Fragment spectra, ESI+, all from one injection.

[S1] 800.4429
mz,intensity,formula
83.0497,11,C5H7O+
109.0651,75,C7H9O+
127.0747,5,C7H11O2+
160.0972,57,C7H14NO3+
174.1126,100,C8H16NO3+
186.1130,8,C9H16NO3+
187.0970,18,C9H15O4+
215.1287,23,C11H19O4+
303.3113,6,
303.3435,7,
507.4406,5,C32H59O4+
614.3520,11,
800.4423,29,precursor
Assignment: [M+H]+ of C40H65NO15; a weak lead is CCC(=O)OC1CC(=O)OC(C)CC=CC=CC(O)C(C)CC(CC=O)C(OC2OC(C)C(OC3CC(C)(O)C(OC(C)=O)C(C)O3)C(N(C)C)C2O)C1OC or something close to it. Class: Carboxylic acids and derivatives. (p = 0.52). Elutes at 5.8 min.

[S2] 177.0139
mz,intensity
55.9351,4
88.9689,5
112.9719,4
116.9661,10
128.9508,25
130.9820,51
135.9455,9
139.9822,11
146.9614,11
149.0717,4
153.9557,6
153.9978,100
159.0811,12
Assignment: Reads as inorganic or metal-containing ion. (p = 0.80). Elutes at 5.9 min.

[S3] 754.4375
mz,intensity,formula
83.0496,11,C5H7O+
105.8815,4,
109.0652,96,C7H9O+
132.1023,4,C6H14NO2+
155.1244,4,
174.1126,100,C8H16NO3+
197.1172,8,C11H17O3+
215.1276,43,C11H19O4+
231.2916,4,
240.7240,4,
388.2335,6,C19H34NO7+
538.1354,4,
540.3161,34,C28H46NO9+
754.4384,69,precursor
Assignment: Likely formula C39H63NO13 ([M+H]+, ion C39H64NO13+). (p = 0.85). Elutes at 5.9 min.
Chance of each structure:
  Leucomycin A5, CCCC(=O)OC1C(C)OC(OC2C(C)OC(OC3C(CC=O)CC(C)C(O)C=CC=CCC(C)OC(=O)CC(O)C3OC)C(O)C2N(C)C)CC1(C)O as [M+H-H2O]+: 0.07
  CCCC(=O)OC1C(C)OC(OC2C(C)OC(OC3C(CC=O)CC(C)=CC=CC=CCC(C)OC(=O)CC(O)C3OC)C(O)C2N(C)C)CC1(C)O as [M+H]+ (in silico): 0.05
  none of these: 0.88

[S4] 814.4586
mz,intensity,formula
68.9185,5,
78.0783,5,
83.0499,16,C5H7O+
127.0756,100,C7H11O2+
145.0870,5,C7H13O3+
174.1126,44,C8H16NO3+
235.0988,5,
303.3367,14,
528.4588,4,
579.3569,6,
645.0884,4,
670.3742,11,
814.4558,44,precursor
Assignment: Likely midecamycin, CCC(=O)OC1CC(=O)OC(C)CC=CC=CC(O)C(C)CC(CC=O)C(OC2OC(C)C(OC3CC(C)(O)C(OC(=O)CC)C(C)O3)C(N(C)C)C2O)C1OC or a close isomer (C41H67NO15, [M+H]+). Class: Carboxylic acids and derivatives. (p = 0.87). Elutes at 5.9 min.
Chance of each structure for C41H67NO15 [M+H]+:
  midecamycin, CCC(=O)OC1CC(=O)OC(C)CC=CC=CC(O)C(C)CC(CC=O)C(OC2OC(C)C(OC3CC(C)(O)C(OC(=O)CC)C(C)O3)C(N(C)C)C2O)C1OC: 0.16
  Leucomycin V, 3-acetate 4B-butanoate, CCCC(=O)OC1C(C)OC(OC2C(C)OC(OC3C(CC=O)CC(C)C(O)C=CC=CCC(C)OC(=O)CC(OC(C)=O)C3OC)C(O)C2N(C)C)CC1(C)O: 0.09
  CCCC(=O)OC1(C)CC(OC2C(C)OC(OC3C(CC=O)CC(C)C(O)C=CC=CCC(C)OC(=O)CC(OC(C)=O)C3OC)C(O)C2N(C)C)OC(C)C1O: 0.05
  COC1C(OC(C)=O)CC(=O)OC(C)CC=CC=CC(O)C(C)CC(CC=O)C1OC1OC(C)C(OC2CC(C)(O)C(OC(=O)C(C)C)C(C)O2)C(N(C)C)C1O (in silico): 0.03
  CCC(=O)OC1C=CC=CCC(C)OC(=O)CC(OC(=O)CC)C(OC)C(OC2OC(C)C(OC3CC(C)(O)C(O)C(C)O3)C(N(C)C)C2O)C(CC=O)CC1C (in silico): 0.03
  none of these: 0.64

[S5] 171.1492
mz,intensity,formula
72.0450,40,C3H6NO+ (loss of C6H13N)
83.0861,8,C6H11+ (loss of C3H8N2O)
89.0715,64,C3H9N2O+ (loss of C6H10)
89.9404,3,
100.1123,5,C6H14N+ (loss of C3H5NO)
107.9508,3,
126.9556,4,
130.0085,2,
130.9665,10,
142.1467,7,
148.0180,2,
148.9772,23,
171.1493,100,precursor
Assignment: [M+H]+ of C9H18N2O; best candidate, uncertain: 3-Cyclohexyl-1,1-dimethylurea, CN(C)C(=O)NC1CCCCC1. (p = 0.58). Elutes at 5.9 min.
Chance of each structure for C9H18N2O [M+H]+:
  3-Cyclohexyl-1,1-dimethylurea, CN(C)C(=O)NC1CCCCC1: 0.58
  none of these: 0.42

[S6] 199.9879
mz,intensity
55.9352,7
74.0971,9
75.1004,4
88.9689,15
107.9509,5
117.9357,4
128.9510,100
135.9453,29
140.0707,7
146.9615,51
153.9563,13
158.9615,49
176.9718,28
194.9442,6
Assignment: Reads as inorganic or metal-containing ion. (p = 0.80). Elutes at 5.9 min.

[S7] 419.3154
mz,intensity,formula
52.9178,5,
57.0706,30,C4H9+
71.0862,100,C5H11+
75.8976,6,
85.1018,51,C6H13+
127.1482,14,C9H19+
149.0235,58,C8H5O3+
167.0350,7,
212.8547,6,
303.3072,8,
303.3426,16,
330.6718,7,
Assignment: Likely formula C26H42O4 ([M+H]+, ion C26H43O4+). Class: Benzene and substituted derivatives. (p = 0.95). Elutes at 5.9 min.
Chance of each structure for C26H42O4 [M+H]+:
  Diisononyl phthalate, CC(C)CCCCCCOC(=O)c1ccccc1C(=O)OCCCCCCC(C)C: 0.30
  Bis(3,5,5-trimethylhexyl) phthalate, CC(CCOC(=O)c1ccccc1C(=O)OCCC(C)CC(C)(C)C)CC(C)(C)C: 0.05
  bis(2,4-dimethylheptyl) benzene-1,2-dicarboxylate, CCCC(C)CC(C)COC(=O)c1ccccc1C(=O)OCC(C)CC(C)CCC: 0.03
  none of these: 0.62

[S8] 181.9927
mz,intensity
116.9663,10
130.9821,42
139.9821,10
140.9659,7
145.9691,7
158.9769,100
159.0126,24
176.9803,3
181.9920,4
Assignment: Reads as inorganic or metal-containing ion. (p = 0.80). Elutes at 5.9 min.

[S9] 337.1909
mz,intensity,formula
144.0809,69,C10H10N+
165.0903,12,C10H13O2+
173.1074,23,C11H13N2+
221.7771,11,
303.3341,7,
305.1668,16,
331.2389,6,
337.1921,100,precursor
Assignment: The ion is C21H25N2O2+. This scan alone may not settle the call. (p = 0.98). Elutes at 5.9 min.

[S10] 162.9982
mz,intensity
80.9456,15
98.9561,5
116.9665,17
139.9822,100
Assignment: Reads as inorganic or metal-containing ion. (p = 0.80). Elutes at 6.0 min.

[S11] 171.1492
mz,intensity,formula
72.0450,35,C3H6NO+ (loss of C6H13N)
83.0861,8,C6H11+ (loss of C3H8N2O)
89.0715,69,C3H9N2O+ (loss of C6H10)
89.9405,6,
100.1124,4,C6H14N+ (loss of C3H5NO)
107.9505,6,
125.9611,3,
126.9555,4,
130.0078,3,
130.9666,16,
142.1468,7,
148.0184,4,
148.9771,34,
171.1493,100,precursor
Assignment: [M+H]+ of C9H18N2O; best candidate, uncertain: 3-Cyclohexyl-1,1-dimethylurea, CN(C)C(=O)NC1CCCCC1. (p = 0.59). Elutes at 6.0 min.
Chance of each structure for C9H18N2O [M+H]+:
  3-Cyclohexyl-1,1-dimethylurea, CN(C)C(=O)NC1CCCCC1: 0.59
  none of these: 0.41

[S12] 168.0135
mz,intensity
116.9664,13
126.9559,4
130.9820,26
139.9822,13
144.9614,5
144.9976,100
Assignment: Reads as inorganic or metal-containing ion. (p = 0.80). Elutes at 6.0 min.

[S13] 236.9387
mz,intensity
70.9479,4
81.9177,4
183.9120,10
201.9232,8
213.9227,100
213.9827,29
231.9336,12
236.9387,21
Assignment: Reads as inorganic or metal-containing ion. (p = 0.80). Elutes at 6.0 min.

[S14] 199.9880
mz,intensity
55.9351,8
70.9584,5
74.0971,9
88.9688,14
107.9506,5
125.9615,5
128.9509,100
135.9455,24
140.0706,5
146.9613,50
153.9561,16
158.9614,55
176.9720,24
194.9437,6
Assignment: Reads as inorganic or metal-containing ion. (p = 0.80). Elutes at 6.0 min.

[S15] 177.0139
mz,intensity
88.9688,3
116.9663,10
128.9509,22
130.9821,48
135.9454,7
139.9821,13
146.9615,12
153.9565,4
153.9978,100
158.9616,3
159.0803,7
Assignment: Reads as inorganic or metal-containing ion. (p = 0.80). Elutes at 6.0 min.

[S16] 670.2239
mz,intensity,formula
183.1445,5,
201.7900,4,
291.1712,5,C16H23N2O3+
299.0178,4,C15H12BrN2+
300.0254,5,
327.0131,73,C16H12BrN2O+
344.0392,100,C16H15BrN3O+
345.0223,5,
362.0508,7,C16H17BrN3O2+
408.0242,4,C21H15BrNO3+
424.0653,66,C21H19BrN3O2+
442.0742,8,
533.1079,4,
652.2169,22,
Assignment: Likely formula C32H40BrN5O6 ([M+H]+, ion C32H41BrN5O6+). Class: Ergoline and derivatives. (p = 0.95). Elutes at 6.0 min.
Chance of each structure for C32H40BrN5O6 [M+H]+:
  CC(C)CC1C(=O)N2CCCC2C2(O)OC(NC(=O)C3(O)C=C4c5cccc6[nH]c(Br)c(c56)CC4N(C)C3)(C(C)C)C(=O)N12: 0.17
  CC(C)CC1C(=O)N2CCCC2C2(O)OC(NC(=O)C3C=C4c5cccc6[nH]c(Br)c(c56)CC4[N+](C)([O-])C3)(C(C)C)C(=O)N12: 0.05
  CCC(C)C1C(=O)N2CCCC2C2(O)OC(NC(=O)C3(O)C=C4c5cccc6[nH]c(Br)c(c56)CC4N(C)C3)(C(C)C)C(=O)N12 (in silico): 0.04
  none of these: 0.74

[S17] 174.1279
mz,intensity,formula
77.9874,1,
78.9327,1,
118.0648,3,C8H8N+ (loss of C4H8)
129.9519,2,
130.9664,2,
132.0809,12,C9H10N+ (loss of C3H6)
148.9770,3,
150.9727,1,
159.1044,2,C11H13N+•
174.1278,100,precursor
Assignment: Likely 2,2,4-Trimethyl-1,2-dihydroquinoline, CC1=CC(C)(C)Nc2ccccc21 (C12H15N, [M+H]+). This scan alone may not settle the call. (p = 0.72). Elutes at 6.0 min.
Chance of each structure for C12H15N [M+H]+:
  2,2,4-Trimethyl-1,2-dihydroquinoline, CC1=CC(C)(C)Nc2ccccc21: 0.72
  none of these: 0.28

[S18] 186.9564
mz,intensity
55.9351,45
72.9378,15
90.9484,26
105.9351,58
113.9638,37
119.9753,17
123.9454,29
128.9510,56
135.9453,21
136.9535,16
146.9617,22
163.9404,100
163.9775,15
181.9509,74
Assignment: Reads as inorganic or metal-containing ion. (p = 0.80). Elutes at 6.0 min.

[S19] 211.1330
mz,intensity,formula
69.0703,3,C5H9+
70.0658,3,
71.0496,7,C4H7O+
111.0442,12,C6H7O2+
123.0805,46,C8H11O+ (loss of C4H8O2)
151.1117,9,C10H15O+ (loss of C2H4O2)
153.0910,33,C9H13O2+ (loss of C3H6O)
165.1276,5,C11H17O+ (loss of CH2O2)
175.1485,3,
187.0078,2,
188.0103,3,
193.1220,4,C12H17O2+ (loss of H2O)
193.1587,29,
211.1325,100,precursor
Assignment: Likely formula C12H18O3 ([M+H]+, ion C12H19O3+). (p = 0.79). Elutes at 6.0 min.

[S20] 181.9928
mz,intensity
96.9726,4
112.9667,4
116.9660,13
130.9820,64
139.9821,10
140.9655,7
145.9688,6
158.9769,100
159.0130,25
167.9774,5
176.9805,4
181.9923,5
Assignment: Reads as inorganic or metal-containing ion. (p = 0.80). Elutes at 6.0 min.

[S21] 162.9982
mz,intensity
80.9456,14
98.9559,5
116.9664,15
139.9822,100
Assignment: Reads as inorganic or metal-containing ion. (p = 0.80). Elutes at 6.1 min.

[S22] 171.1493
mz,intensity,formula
72.0450,33,C3H6NO+ (loss of C6H13N)
83.0862,9,C6H11+ (loss of C3H8N2O)
89.0715,72,C3H9N2O+ (loss of C6H10)
89.9402,7,
100.1124,4,C6H14N+ (loss of C3H5NO)
107.9506,5,
125.9611,3,
126.9555,4,
129.9517,3,
130.0082,3,
130.9666,15,
142.1464,7,
148.9771,34,
171.1493,100,precursor
Assignment: [M+H]+ of C9H18N2O; best candidate, uncertain: 3-Cyclohexyl-1,1-dimethylurea, CN(C)C(=O)NC1CCCCC1. (p = 0.59). Elutes at 6.1 min.
Chance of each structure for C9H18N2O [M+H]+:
  3-Cyclohexyl-1,1-dimethylurea, CN(C)C(=O)NC1CCCCC1: 0.59
  none of these: 0.41

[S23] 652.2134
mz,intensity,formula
133.0860,6,
192.1833,5,
218.2286,18,
291.1700,12,C16H23N2O3+
300.0251,16,C15H13BrN2+•
303.3448,5,
327.0132,54,C16H12BrN2O+
344.0402,7,C16H15BrN3O+
396.0664,10,C15H19BrN5O3+
421.2966,6,C26H37N4O+
424.0656,100,C21H19BrN3O2+
433.7710,5,
442.0769,24,C21H21BrN3O3+
Assignment: Ion formula probably C32H39BrN5O5+. Another ion of the same compound would help confirm this. (p = 0.69). Elutes at 6.1 min.

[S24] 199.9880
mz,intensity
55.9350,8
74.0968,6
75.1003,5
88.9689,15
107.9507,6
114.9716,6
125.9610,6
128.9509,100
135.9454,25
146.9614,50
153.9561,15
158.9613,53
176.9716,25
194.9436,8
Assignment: Reads as inorganic or metal-containing ion. (p = 0.80). Elutes at 6.1 min.

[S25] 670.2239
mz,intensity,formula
53.0834,5,
56.0052,5,
66.0520,6,
128.0173,6,
291.1695,11,C14H21N5O2+•
300.0246,15,
303.3162,16,
327.0116,33,C14H10BrN5+•
344.0390,7,C16H15BrN3O+
399.0372,6,
424.0082,8,
424.0663,100,C21H19BrN3O2+
442.0760,50,C21H21BrN3O3+
548.0817,6,
Assignment: Likely formula C32H40BrN5O6 ([M+H]+, ion C32H41BrN5O6+). Class: Ergoline and derivatives. (p = 0.89). Elutes at 6.1 min.
Chance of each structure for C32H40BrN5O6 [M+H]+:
  CC(C)CC1C(=O)N2CCCC2C2(O)OC(NC(=O)C3(O)C=C4c5cccc6[nH]c(Br)c(c56)CC4N(C)C3)(C(C)C)C(=O)N12: 0.17
  CC(C)CC1C(=O)N2CCCC2C2(O)OC(NC(=O)C3C=C4c5cccc6[nH]c(Br)c(c56)CC4[N+](C)([O-])C3)(C(C)C)C(=O)N12: 0.05
  CCC(C)C1C(=O)N2CCCC2C2(O)OC(NC(=O)C3(O)C=C4c5cccc6[nH]c(Br)c(c56)CC4N(C)C3)(C(C)C)C(=O)N12 (in silico): 0.04
  none of these: 0.74

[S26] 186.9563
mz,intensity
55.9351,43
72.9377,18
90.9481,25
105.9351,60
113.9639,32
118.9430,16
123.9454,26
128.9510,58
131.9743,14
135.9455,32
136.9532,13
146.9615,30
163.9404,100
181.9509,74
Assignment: Reads as inorganic or metal-containing ion. (p = 0.80). Elutes at 6.1 min.

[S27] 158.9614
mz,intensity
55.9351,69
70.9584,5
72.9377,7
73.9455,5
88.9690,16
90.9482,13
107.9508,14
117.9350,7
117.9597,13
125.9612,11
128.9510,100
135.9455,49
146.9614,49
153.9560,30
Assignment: Reads as inorganic or metal-containing ion. (p = 0.80). Elutes at 6.1 min.

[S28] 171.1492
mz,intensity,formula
72.0450,38,C3H6NO+ (loss of C6H13N)
83.0860,8,C6H11+ (loss of C3H8N2O)
89.0714,66,C3H9N2O+ (loss of C6H10)
89.9402,4,
100.1123,4,C6H14N+ (loss of C3H5NO)
107.9505,4,
125.9612,3,
126.9554,5,
130.0081,3,
130.9664,13,
142.1466,6,
148.0184,3,
148.9771,31,
171.1493,100,precursor
Assignment: [M+H]+ of C9H18N2O; best candidate, uncertain: 3-Cyclohexyl-1,1-dimethylurea, CN(C)C(=O)NC1CCCCC1. (p = 0.58). Elutes at 6.2 min.
Chance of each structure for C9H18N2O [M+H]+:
  3-Cyclohexyl-1,1-dimethylurea, CN(C)C(=O)NC1CCCCC1: 0.58
  none of these: 0.42

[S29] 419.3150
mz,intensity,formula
51.9064,5,
55.8937,4,
57.0705,22,C4H9+
71.0861,100,C5H11+
71.9342,5,
85.1017,61,C6H13+
127.1485,14,C9H19+
149.0232,51,C8H5O3+
Assignment: Likely formula C26H42O4 ([M+H]+, ion C26H43O4+). Class: Benzene and substituted derivatives. (p = 0.96). Elutes at 6.2 min.
Chance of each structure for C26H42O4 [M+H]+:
  Diisononyl phthalate, CC(C)CCCCCCOC(=O)c1ccccc1C(=O)OCCCCCCC(C)C: 0.30
  Bis(3,5,5-trimethylhexyl) phthalate, CC(CCOC(=O)c1ccccc1C(=O)OCCC(C)CC(C)(C)C)CC(C)(C)C: 0.05
  bis(2,4-dimethylheptyl) benzene-1,2-dicarboxylate, CCCC(C)CC(C)COC(=O)c1ccccc1C(=O)OCC(C)CC(C)CCC: 0.03
  none of these: 0.62

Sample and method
Instrument: Q Exactive HF
Preparation in this study: Commercial natural product pool at 5 ug/mL; Q Exactive HF LC-MS/MS in DDA mode with varied acquisition parameters.
Dose: 5 ug/mL
Material: commercial natural products pool
Method: DDA, NCE 20
Dataset: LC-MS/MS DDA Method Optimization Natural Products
